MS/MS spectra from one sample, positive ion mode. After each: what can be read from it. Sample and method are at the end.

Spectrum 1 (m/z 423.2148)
- (126.127, 100) "C8H16N+"
- (127.131, 12)
- (359.217, 81) "C17H31N2O6+"
- (360.220, 14)
- (363.166, 4)
- (423.214, 36) "C18H35N2O7S+ precursor"
[M+H]+ of C18H34N2O7S; best candidate, uncertain: Lincomycin sulfoxide, CCCC1CC(C(=O)NC(C(C)O)C2OC([S+](C)[O-])C(O)C(O)C2O)N(C)C1. Class: Carboxylic acids and derivatives. (p = 0.51). Eluted at 2.1 min.
Ranked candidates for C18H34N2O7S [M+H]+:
  Lincomycin sulfoxide, CCCC1CC(C(=O)NC(C(C)O)C2OC([S+](C)[O-])C(O)C(O)C2O)N(C)C1 0.51
  CCCC1CC(NC(=O)C(C(C)O)C2OC([S+](C)[O-])C(O)C(O)C2O)N(C)C1 0.04
  not listed 0.45

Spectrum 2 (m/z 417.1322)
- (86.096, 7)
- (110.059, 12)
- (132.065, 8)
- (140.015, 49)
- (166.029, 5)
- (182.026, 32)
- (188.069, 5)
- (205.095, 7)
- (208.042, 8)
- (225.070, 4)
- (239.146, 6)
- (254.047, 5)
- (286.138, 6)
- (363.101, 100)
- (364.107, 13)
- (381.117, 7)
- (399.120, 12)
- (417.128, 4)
Tentative formulas, best first: C17H25N2O8S+, score 0.44. Mass differences fit H2O to 399.120, 3 H2O to 363.101. Fragments with one fitting formula: 132.065 C5H10NO3+, 86.096 C5H12N+. Eluted at 2.1 min.

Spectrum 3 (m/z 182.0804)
- (108.044, 41) "C6H6NO+"
- (140.070, 14) "C7H10NO2+"
- (150.054, 2) "C8H8NO2+"
- (182.080, 100) "C9H12NO3+ precursor"
[M+H]+ of C9H11NO3; best candidate, uncertain: N-(4-hydroxy-3-methoxyphenyl)acetamide, COc1cc(NC(C)=O)ccc1O. (p = 0.52). Eluted at 2.2 min.
Ranked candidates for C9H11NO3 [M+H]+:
  N-(4-hydroxy-3-methoxyphenyl)acetamide, COc1cc(NC(C)=O)ccc1O 0.52
  N-(3-hydroxy-4-methoxyphenyl)acetamide, COc1ccc(NC(C)=O)cc1O 0.09
  not listed 0.39

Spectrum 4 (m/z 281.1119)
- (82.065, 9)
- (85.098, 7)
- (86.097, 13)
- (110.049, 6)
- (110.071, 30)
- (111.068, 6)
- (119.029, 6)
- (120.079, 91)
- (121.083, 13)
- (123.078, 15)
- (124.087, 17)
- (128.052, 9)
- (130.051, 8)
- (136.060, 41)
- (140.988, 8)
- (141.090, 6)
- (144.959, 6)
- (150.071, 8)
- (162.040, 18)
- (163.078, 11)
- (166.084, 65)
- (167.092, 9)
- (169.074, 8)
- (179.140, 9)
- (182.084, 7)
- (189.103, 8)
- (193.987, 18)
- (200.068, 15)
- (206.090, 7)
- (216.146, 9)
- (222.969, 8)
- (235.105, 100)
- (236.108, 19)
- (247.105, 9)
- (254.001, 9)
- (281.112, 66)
Composition C13H17N2O5+; not identified further. A better scan would help confirm this. Eluted at 2.2 min.

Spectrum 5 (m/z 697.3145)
- (127.084, 7)
- (131.022, 4)
- (141.068, 8)
- (155.080, 5) "C7H11N2O2+"
- (159.077, 11) "C6H11N2O3+"
- (187.108, 14) "C8H15N2O3+"
- (206.063, 3)
- (216.067, 4) "C15H8N2+•"
- (222.125, 4) "C13H18O3+•"
- (227.132, 4)
- (243.155, 6) "C9H19N6O2+"
- (244.088, 6)
- (244.128, 6) "C10H18N3O4+"
- (250.119, 6) "C12H16N3O3+"
- (269.136, 4) "C10H17N6O3+"
- (286.134, 7)
- (295.118, 4)
- (305.038, 3)
- (313.156, 6)
- (325.153, 4)
- (357.182, 5)
- (382.100, 5)
- (384.051, 4) "C11H10N7O9+"
- (397.112, 4) "C18H21O10+"
- (427.167, 3)
- (454.225, 28)
- (455.231, 18)
- (480.209, 4)
- (511.247, 11)
- (511.299, 4)
- (526.243, 5) "C18H36N7O11+"
- (598.221, 4)
- (636.174, 4)
- (674.087, 4)
- (692.872, 4)
- (697.312, 100) "C29H45N8O12+ precursor"
Ion C29H45N8O12+, likely [M+H]+ of C29H44N8O12; structure open. A better scan would help confirm this. (p = 0.75). Eluted at 2.2 min.

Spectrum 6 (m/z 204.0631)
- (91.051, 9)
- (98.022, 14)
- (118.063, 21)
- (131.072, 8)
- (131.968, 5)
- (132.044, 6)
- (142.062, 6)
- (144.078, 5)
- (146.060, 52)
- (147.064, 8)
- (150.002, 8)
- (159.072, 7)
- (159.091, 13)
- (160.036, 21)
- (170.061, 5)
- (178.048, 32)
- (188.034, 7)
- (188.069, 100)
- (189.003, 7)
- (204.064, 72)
Tentative formulas, best first: C9H11NNaO3+, score 0.11. Mass differences fit C3H2O3 to 118.063. Eluted at 2.2 min.

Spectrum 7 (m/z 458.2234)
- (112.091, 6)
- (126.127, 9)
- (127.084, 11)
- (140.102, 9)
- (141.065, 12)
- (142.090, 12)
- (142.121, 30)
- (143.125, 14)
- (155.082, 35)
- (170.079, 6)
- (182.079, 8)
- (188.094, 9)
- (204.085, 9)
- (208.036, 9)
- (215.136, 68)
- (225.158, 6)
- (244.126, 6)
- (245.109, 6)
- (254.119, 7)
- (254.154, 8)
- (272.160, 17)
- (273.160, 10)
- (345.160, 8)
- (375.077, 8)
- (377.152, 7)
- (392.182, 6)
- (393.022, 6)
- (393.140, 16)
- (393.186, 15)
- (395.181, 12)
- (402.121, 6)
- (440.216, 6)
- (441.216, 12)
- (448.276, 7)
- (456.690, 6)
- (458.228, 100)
Fragments with one fitting formula: 141.065 C6H9N2O2+, 126.127 C8H16N+. Eluted at 2.2 min.

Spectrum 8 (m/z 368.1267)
- (106.063, 21)
- (114.036, 9)
- (128.051, 9)
- (130.064, 5) "C9H8N+"
- (132.079, 4)
- (134.062, 5)
- (147.091, 11) "C9H11N2+"
- (148.073, 5)
- (151.084, 5)
- (160.041, 36)
- (162.035, 4)
- (174.057, 25) "C7H12NO2S+"
- (175.085, 27) "C10H11N2O+"
- (189.067, 19)
- (191.080, 7) "C10H11N2O2+"
- (216.084, 8) "C13H14NS+"
- (262.091, 5)
- (279.115, 12) "C14H19N2O2S+"
- (289.101, 4) "C15H17N2O2S+"
- (307.111, 41) "C15H19N2O3S+"
- (308.113, 6)
- (324.137, 100) "C15H22N3O3S+"
- (325.143, 17)
- (326.134, 5)
- (368.127, 8) "C16H22N3O5S+ precursor"
[M+H]+ of C16H21N3O5S; a weak lead is CC1(C)SC(C(NC(=O)C(N)c2ccccc2)C(=O)O)NC1C(=O)O or something close to it. Class: Carboxylic acids and derivatives. (p = 0.51). Eluted at 2.2 min.
Ranked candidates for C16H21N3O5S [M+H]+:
  CC1(C)SC(C(NC(=O)C(N)c2ccccc2)C(=O)O)NC1C(=O)O 0.51
  not listed 0.49

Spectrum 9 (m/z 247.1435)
- (118.064, 14) "C8H8N+"
- (143.071, 7)
- (144.079, 9)
- (146.059, 35) "C9H8NO+"
- (170.058, 5)
- (188.070, 100) "C11H10NO2+"
- (189.072, 11)
- (247.144, 28) "C14H19N2O2+ precursor"
Composition C14H19N2O2+; not identified further. A better scan would help confirm this. (p = 0.97). Eluted at 2.3 min.

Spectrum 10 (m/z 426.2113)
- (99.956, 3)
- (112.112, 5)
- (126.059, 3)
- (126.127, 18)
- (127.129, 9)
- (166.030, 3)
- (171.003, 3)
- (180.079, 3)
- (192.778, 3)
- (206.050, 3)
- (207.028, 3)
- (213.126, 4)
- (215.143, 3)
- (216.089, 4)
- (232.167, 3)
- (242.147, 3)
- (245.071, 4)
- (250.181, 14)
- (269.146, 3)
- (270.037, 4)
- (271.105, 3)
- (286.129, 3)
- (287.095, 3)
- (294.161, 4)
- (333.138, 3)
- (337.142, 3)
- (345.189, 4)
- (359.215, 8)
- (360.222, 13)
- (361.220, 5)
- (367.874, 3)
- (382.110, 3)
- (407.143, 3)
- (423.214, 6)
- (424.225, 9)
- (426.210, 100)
Fragments with one fitting formula: 126.127 C8H16N+, 112.112 C7H14N+. Eluted at 2.3 min.

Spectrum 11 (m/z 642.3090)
- (127.085, 5)
- (142.119, 4)
- (153.051, 4)
- (155.079, 16) "C5H9N5O+•"
- (169.134, 21) "C9H17N2O+"
- (187.067, 4)
- (197.125, 5) "C5H17N4O4+"
- (199.102, 5)
- (200.106, 5) "C13H14NO+"
- (217.117, 21) "C9H17N2O4+"
- (252.090, 7) "C15H12N2O2+•"
- (254.155, 5)
- (270.099, 7)
- (274.139, 19)
- (308.022, 7)
- (314.118, 6)
- (323.174, 10) "C20H23N2O2+"
- (332.135, 4)
- (341.175, 6)
- (342.194, 5)
- (357.064, 4) "C7H13N6O11+"
- (369.093, 5) "C15H17N2O9+"
- (369.176, 8)
- (398.201, 11)
- (399.208, 6)
- (426.195, 12)
- (427.229, 5)
- (487.663, 5)
- (522.017, 4)
- (526.982, 4)
- (530.205, 4) "C21H32N5O11+"
- (562.201, 4)
- (603.116, 5)
- (606.298, 5)
- (639.254, 5)
- (642.309, 100) "C27H44N7O11+ precursor"
Ion C27H44N7O11+, likely [M+H]+ of C27H43N7O11; structure open. A better scan would help confirm this. (p = 0.72). Eluted at 2.3 min.

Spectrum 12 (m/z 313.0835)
- (89.059, 9) "C4H9O2+"
- (103.038, 9) "C4H7O3+"
- (130.049, 4) "C5H8NO3+ (*CC(NC(C)=O)C(=O)O)"
- (133.084, 7)
- (140.016, 59) "C6H6NOS+"
- (141.019, 6)
- (149.006, 6)
- (162.020, 4)
- (166.031, 56) "C8H8NOS+"
- (167.036, 6)
- (182.027, 35) "C8H8NO2S+ (*Sc1cc(NC(C)=O)ccc1O)"
- (208.043, 100) "C10H10NO2S+"
- (209.043, 11) "C10H9O5+"
- (210.042, 5) "C6H12NO5S+"
- (225.068, 22) "C10H13N2O2S+"
- (251.148, 4)
- (253.065, 8) "C11H13N2O3S+"
- (271.074, 38) "C11H15N2O4S+"
- (272.078, 8)
- (295.073, 15) "C13H15N2O4S+"
- (297.154, 46)
- (313.085, 41) "C13H17N2O5S+ precursor"
[M+H]+ of C13H16N2O5S, probably Acetaminophen mercapturate, CC(=O)Nc1ccc(O)c(SCC(NC(C)=O)C(=O)O)c1. Class: Carboxylic acids and derivatives. (p = 0.73). Eluted at 2.4 min.
Ranked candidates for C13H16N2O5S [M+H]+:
  Acetaminophen mercapturate, CC(=O)Nc1ccc(O)c(SCC(NC(C)=O)C(=O)O)c1 0.73
  not listed 0.27

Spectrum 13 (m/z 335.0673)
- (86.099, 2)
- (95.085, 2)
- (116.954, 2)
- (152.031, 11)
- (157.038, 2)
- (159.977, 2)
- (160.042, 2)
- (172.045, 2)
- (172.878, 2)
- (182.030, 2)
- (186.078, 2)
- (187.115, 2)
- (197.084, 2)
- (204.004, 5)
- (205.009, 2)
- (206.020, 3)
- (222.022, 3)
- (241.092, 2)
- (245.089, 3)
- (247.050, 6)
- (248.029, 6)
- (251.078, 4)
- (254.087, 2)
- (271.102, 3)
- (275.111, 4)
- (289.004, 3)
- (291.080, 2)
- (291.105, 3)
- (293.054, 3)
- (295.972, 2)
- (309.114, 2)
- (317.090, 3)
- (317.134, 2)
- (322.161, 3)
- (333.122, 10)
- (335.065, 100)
Composition C13H16N2NaO5S+; not identified further. Another ion of the same compound would help confirm this. Eluted at 2.4 min.

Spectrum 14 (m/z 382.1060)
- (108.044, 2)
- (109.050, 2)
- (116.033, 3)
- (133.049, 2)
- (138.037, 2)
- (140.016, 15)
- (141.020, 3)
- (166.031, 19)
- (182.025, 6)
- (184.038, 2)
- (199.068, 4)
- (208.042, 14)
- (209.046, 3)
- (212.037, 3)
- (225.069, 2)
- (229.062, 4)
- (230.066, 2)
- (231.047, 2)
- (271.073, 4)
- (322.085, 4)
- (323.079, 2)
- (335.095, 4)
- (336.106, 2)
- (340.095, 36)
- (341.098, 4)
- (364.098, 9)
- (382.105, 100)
Mass differences fit C2H2O to 340.095. Fragments with one fitting formula: 108.044 C6H6NO+. Eluted at 2.4 min.

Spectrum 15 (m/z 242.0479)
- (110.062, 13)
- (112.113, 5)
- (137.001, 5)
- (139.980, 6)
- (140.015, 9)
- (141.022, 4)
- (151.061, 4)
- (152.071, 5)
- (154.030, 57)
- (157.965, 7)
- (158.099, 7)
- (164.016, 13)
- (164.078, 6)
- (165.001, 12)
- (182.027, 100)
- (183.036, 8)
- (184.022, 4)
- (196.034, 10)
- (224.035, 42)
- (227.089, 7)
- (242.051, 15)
Mass differences fit C2H4O2 to 182.027. Fragments with one fitting formula: 152.071 C8H10NO2+. Eluted at 2.4 min.

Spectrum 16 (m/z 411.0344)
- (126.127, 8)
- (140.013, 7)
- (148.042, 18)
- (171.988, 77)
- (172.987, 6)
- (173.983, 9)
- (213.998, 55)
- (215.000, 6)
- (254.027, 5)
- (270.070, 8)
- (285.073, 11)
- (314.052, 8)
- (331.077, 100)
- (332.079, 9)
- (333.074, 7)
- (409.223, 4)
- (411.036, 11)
Mass differences fit SO3 to 331.077. Fragments with one fitting formula: 126.127 C8H16N+. Eluted at 2.4 min.

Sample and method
Source: Homo sapiens
Acquired on: maXis
Study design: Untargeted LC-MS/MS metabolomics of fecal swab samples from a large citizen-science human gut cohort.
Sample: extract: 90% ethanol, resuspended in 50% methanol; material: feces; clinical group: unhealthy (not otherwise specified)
Study: AmericanGut3K dataset
